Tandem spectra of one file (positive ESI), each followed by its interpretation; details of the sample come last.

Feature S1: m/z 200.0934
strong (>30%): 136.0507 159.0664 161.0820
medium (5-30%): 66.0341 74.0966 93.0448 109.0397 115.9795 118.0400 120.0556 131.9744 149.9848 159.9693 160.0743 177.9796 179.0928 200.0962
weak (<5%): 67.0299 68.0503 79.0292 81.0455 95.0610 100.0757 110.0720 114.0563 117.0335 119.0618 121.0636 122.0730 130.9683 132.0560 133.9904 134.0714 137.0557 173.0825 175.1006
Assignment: Ion formula probably C10H10N5+. The call may need more than this one scan. Confidence 0.84. tR 6.2 min.
Peak assignments: 161.0820 C8H9N4+; 160.0743 C8H8N4+•; 159.0664 C8H7N4+; 134.0714 C7H8N3+; 120.0556 C6H6N3+; 118.0400 C6H4N3+; 93.0448 C5H5N2+; 79.0292 C4H3N2+; 66.0341 C4H4N+

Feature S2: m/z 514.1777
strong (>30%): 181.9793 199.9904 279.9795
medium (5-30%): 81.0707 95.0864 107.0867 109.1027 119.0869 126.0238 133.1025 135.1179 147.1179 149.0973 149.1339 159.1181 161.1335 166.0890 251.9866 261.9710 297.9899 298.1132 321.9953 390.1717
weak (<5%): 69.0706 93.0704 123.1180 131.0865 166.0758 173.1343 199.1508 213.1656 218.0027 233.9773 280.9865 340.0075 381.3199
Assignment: Fragments with one fitting formula: 161.1335 C12H17+, 147.1179 C11H15+, 135.1179 C10H15+, 95.0864 C7H11+, 81.0707 C6H9+. tR 4.5 min.

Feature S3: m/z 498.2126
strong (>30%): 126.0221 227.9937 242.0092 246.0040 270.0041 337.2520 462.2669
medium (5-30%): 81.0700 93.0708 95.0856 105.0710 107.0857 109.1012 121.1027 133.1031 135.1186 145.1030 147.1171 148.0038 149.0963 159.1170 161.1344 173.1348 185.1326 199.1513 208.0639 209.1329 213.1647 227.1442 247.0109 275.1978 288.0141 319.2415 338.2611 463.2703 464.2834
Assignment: Fragments with one fitting formula: 159.1170 C12H15+, 147.1171 C11H15+, 109.1012 C8H13+, 107.0857 C8H11+, 95.0856 C7H11+, 93.0708 C7H9+, 81.0700 C6H9+. tR 4.4 min.

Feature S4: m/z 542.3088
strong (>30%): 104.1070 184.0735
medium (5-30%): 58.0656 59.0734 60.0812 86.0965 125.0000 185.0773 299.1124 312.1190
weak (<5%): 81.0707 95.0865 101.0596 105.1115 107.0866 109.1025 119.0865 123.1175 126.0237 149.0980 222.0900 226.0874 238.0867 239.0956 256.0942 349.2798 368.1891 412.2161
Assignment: Tentatively the lipid PC 16:0;O2 (C24H48NO10P, [M+H]+). Confidence 0.53. tR 4.7 min.
Peak assignments: 312.1190 C11H23NO7P+; 184.0735 C5H15NO4P+; 125.0000 C2H6O4P+; 104.1070 C5H14NO+; 86.0965 C5H12N+; 60.0812 C3H10N+; 58.0656 C3H8N+

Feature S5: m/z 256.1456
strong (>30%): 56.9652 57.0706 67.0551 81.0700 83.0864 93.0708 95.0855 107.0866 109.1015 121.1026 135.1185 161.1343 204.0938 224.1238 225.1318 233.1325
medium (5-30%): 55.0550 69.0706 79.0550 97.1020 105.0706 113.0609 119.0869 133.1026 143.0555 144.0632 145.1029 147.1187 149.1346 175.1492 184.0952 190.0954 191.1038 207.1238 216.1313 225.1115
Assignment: Fragments with one fitting formula: 109.1015 C8H13+, 107.0866 C8H11+, 105.0706 C8H9+, 97.1020 C7H13+, 95.0855 C7H11+, 93.0708 C7H9+, 83.0864 C6H11+, 81.0700 C6H9+, 79.0550 C6H7+, 69.0706 C5H9+, 67.0551 C5H7+, 57.0706 C4H9+, 55.0550 C4H7+. tR 4.4 min.

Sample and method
Source: Mus musculus
Acquired on: Q-Exactive
Preparation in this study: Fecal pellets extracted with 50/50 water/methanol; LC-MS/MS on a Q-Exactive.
Sample: treatment: room air control; cage: 12; medium: high-fat diet; latitude and longitude as deposited: 32.84 N, 117.26 W; setting: On counter; material: feces; dose: 4 weeks; genotype: LDLR knockout; extract: 50/50 water/methanol; time: collection 2
Study: Mouse Fecal Metabolites
Repository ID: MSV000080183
